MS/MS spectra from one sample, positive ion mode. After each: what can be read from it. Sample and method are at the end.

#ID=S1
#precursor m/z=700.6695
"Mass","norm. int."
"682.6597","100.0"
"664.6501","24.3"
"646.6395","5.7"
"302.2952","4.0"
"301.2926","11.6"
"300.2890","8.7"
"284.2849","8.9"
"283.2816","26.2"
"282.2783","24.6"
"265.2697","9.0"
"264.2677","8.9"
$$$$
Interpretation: Tentative composition C43H88NO5+. What was isolated is the M+2 isotope of that ion. Observed at 25.3 min.

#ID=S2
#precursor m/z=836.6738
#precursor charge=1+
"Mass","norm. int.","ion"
"819.6832","51.4",""
"818.7762","19.4",""
"817.8602","4.1",""
"801.7069","7.2",""
"573.5214","7.3","C38H69O3+"
"571.5103","100.0","C41H65N+•"
"569.4980","11.8",""
"567.4839","6.4",""
"565.4523","10.8",""
"541.4411","6.6",""
"539.4468","5.2",""
"537.4849","6.9","C34H65O4+"
"517.4647","8.6",""
$$$$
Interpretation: Tentative composition C53H90NO6+. Observed at 25.4 min.

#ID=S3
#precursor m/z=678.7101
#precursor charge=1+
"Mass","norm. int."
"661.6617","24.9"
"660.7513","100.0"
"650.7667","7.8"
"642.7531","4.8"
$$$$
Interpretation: Tentative composition C45H92NO2+. A better scan would help confirm this. Observed at 25.4 min.

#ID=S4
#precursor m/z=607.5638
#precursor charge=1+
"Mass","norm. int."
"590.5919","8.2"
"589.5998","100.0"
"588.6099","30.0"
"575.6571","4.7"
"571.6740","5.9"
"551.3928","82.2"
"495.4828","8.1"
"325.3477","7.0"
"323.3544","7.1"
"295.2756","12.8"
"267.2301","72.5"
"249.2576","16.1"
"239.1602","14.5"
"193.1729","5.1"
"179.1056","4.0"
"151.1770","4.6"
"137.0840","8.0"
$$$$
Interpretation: Ion formula C39H75O4+; adduct and structure open. A better scan would help confirm this. Observed at 25.4 min.

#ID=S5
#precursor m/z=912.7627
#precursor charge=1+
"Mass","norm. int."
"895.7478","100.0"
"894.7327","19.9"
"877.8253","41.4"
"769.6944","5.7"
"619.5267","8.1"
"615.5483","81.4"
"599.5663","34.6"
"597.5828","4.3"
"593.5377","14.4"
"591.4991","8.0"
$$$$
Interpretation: Ion formula C57H102NO7+; adduct and structure open. A better scan would help confirm this. Observed at 25.4 min.

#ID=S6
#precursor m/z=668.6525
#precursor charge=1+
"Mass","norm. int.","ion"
"668.6469","17.1","C42H86NO4+ (precursor)"
"650.6431","100.0","C42H84NO3+ loss of H2O"
"649.6250","5.3",""
"632.6331","25.1","C42H82NO2+ loss of 2 H2O"
"387.3443","4.3","C23H47O4+"
"386.3410","4.5",""
"368.3876","22.1","C24H50NO+"
"318.2992","26.0","C18H40NO3+"
"301.2927","9.4",""
"300.2888","87.8","C18H38NO2+"
"283.2820","10.8",""
"282.2784","82.2","C18H36NO+"
"265.2523","20.0","C18H33O+"
"264.2677","51.0","C18H34N+"
"252.2684","6.5","C17H34N+"
"109.1006","4.1","C8H13+"
"97.1007","4.4","C7H13+"
"95.0850","5.9","C7H11+"
$$$$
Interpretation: Likely the lipid Cer 42:0;O3 (C42H85NO4, [M+H]+). Observed at 25.4 min.

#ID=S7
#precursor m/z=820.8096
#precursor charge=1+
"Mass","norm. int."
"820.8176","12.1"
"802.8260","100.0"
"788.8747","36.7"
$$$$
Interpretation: Ion formula C53H106NO4+; adduct and structure open. A better scan would help confirm this. Much of the strong signal is not assigned to this ion. Observed at 25.4 min.

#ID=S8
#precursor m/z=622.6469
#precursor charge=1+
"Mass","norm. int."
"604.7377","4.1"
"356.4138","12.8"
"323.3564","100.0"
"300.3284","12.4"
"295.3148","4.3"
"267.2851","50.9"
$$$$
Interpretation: Tentative composition C41H84NO2+. A better scan would help confirm this. Observed at 25.4 min.

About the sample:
Source given for the study: soil microbial community
Instrument: LTQ Orbitrap Velos Pro
Study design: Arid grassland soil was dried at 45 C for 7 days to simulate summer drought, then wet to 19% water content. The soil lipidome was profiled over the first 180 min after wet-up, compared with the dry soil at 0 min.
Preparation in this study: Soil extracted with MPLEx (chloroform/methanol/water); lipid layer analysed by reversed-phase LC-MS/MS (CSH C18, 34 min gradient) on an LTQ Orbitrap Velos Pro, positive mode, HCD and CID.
Sample metadata: time: 0 min after wet-up; treatment: dry soil, no rewetting; material: arid grassland soil; method: LC-MS/MS positive mode, reversed-phase lipidomics
Dataset: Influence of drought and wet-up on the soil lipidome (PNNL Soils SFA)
